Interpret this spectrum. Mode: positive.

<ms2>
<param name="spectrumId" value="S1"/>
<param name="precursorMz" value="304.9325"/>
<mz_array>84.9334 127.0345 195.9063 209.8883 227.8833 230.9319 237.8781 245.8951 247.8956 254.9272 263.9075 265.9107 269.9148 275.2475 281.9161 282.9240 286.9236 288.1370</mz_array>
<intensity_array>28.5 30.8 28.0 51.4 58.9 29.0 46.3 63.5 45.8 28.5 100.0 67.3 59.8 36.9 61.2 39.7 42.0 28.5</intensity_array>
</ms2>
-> Neutral losses: H2O to 286.9236, C2H2O3 to 230.9319. Formula: undetermined. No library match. Elutes at 3.1 min.

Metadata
Acquired on: maXis
Time: month 3 (visit 3)
Method: C18 reversed-phase UPLC, maXis Q-TOF, positive ESI
Clinical group: chronic periodontitis
Title: Periodontitis
MassIVE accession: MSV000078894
